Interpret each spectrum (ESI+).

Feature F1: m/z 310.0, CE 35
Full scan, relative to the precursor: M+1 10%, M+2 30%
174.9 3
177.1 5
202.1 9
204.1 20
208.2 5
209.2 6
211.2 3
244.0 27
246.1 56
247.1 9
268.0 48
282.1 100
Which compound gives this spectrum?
Reads as inorganic or metal-containing ion. This scan alone may not settle the call. Confidence 0.78. Retention time: 2.2 min.

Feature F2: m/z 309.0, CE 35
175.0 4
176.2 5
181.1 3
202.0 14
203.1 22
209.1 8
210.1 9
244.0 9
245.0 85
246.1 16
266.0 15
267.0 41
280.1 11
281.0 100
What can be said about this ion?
Reads as siloxane background ion. This scan alone may not settle the call. Confidence 0.93. Retention time: 2.1 min.

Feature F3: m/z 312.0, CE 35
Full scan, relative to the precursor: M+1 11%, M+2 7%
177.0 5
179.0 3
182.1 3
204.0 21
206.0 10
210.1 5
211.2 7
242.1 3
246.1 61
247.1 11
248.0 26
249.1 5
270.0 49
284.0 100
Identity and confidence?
Reads as inorganic or metal-containing ion. This scan alone may not settle the call. Confidence 0.78. Retention time: 2.0 min.

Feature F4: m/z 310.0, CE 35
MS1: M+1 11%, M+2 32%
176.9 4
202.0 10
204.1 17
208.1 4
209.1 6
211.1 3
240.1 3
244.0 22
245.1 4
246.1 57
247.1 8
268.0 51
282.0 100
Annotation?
Reads as inorganic or metal-containing ion. This scan alone may not settle the call. Confidence 0.78. Retention time: 2.0 min.

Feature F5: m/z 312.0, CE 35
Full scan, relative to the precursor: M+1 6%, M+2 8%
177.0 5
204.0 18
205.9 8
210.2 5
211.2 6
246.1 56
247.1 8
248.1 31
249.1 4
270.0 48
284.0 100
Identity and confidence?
Reads as inorganic or metal-containing ion. This scan alone may not settle the call. Confidence 0.78. Retention time: 2.2 min.

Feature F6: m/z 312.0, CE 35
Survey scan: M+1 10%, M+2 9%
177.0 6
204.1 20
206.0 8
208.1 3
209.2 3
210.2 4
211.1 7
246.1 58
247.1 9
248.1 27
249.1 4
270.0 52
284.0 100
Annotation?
Reads as inorganic or metal-containing ion. This scan alone may not settle the call. Confidence 0.78. Retention time: 2.1 min.

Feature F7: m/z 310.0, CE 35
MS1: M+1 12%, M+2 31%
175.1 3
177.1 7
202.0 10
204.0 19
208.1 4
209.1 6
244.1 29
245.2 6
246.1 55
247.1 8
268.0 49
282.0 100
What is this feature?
Reads as inorganic or metal-containing ion. This scan alone may not settle the call. Confidence 0.78. Retention time: 2.1 min.

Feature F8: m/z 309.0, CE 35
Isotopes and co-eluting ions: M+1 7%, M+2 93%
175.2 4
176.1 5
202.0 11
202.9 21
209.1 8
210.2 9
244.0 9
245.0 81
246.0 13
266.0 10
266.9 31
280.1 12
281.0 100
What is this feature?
Reads as siloxane background ion. This scan alone may not settle the call. Confidence 0.93. Retention time: 2.2 min.

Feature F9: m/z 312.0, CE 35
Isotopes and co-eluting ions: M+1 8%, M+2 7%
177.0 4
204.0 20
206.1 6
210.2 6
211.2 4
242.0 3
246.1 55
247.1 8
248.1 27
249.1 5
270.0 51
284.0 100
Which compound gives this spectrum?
Reads as inorganic or metal-containing ion. This scan alone may not settle the call. Confidence 0.78. Retention time: 2.1 min.

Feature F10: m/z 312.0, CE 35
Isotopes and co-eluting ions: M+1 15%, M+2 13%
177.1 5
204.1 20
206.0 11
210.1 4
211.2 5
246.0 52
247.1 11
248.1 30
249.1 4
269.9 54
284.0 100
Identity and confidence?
Reads as inorganic or metal-containing ion. This scan alone may not settle the call. Confidence 0.78. Retention time: 2.1 min.

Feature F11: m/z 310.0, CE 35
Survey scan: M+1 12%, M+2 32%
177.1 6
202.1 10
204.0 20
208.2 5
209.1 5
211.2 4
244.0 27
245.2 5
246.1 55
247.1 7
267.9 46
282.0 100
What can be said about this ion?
Reads as inorganic or metal-containing ion. This scan alone may not settle the call. Confidence 0.78. Retention time: 2.1 min.

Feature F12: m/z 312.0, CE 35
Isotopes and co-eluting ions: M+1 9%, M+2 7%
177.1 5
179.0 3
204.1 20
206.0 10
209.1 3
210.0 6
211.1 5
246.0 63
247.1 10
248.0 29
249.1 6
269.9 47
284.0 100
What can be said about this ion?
Reads as inorganic or metal-containing ion. This scan alone may not settle the call. Confidence 0.78. Retention time: 2.1 min.

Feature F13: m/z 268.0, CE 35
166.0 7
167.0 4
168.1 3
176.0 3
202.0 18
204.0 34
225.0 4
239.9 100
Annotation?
Reads as inorganic or metal-containing ion. This scan alone may not settle the call. Confidence 0.78. Retention time: 2.1 min.

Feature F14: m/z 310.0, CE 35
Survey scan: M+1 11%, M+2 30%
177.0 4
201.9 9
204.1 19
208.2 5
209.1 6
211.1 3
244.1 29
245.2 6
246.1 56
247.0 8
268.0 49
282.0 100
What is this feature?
Reads as inorganic or metal-containing ion. This scan alone may not settle the call. Confidence 0.78. Retention time: 2.1 min.

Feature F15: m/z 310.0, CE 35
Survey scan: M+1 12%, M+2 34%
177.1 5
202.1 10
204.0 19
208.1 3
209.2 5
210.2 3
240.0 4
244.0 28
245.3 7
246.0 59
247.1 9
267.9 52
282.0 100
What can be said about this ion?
Reads as inorganic or metal-containing ion. This scan alone may not settle the call. Confidence 0.78. Retention time: 2.1 min.

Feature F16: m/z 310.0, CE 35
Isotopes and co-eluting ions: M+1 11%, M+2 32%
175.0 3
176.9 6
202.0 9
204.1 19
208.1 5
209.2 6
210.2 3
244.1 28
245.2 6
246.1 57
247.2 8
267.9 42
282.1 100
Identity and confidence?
Reads as inorganic or metal-containing ion. This scan alone may not settle the call. Confidence 0.78. Retention time: 2.2 min.

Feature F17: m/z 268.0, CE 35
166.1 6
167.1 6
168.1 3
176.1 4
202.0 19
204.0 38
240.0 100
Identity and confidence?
Reads as inorganic or metal-containing ion. This scan alone may not settle the call. Confidence 0.78. Retention time: 2.2 min.

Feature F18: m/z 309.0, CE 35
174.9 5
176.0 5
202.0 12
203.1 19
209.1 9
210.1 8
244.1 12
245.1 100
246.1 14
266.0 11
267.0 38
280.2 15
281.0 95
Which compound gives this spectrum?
Reads as siloxane background ion. This scan alone may not settle the call. Confidence 0.93. Retention time: 2.1 min.

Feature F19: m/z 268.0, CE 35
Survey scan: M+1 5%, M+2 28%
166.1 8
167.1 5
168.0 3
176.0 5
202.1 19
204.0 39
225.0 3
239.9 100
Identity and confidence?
Reads as inorganic or metal-containing ion. This scan alone may not settle the call. Confidence 0.78. Retention time: 2.1 min.

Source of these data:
Organisms in the study include: Solanum lycopersicum, Solanum peruvianum, Solanum pennellii, Solanum galapagense
Mass spectrometer: LTQ-FT (Thermo Fisher Scientific)
Sample: tissue: fruit; cultivar: LA3858; organism: Solanum peruvianum
Dataset: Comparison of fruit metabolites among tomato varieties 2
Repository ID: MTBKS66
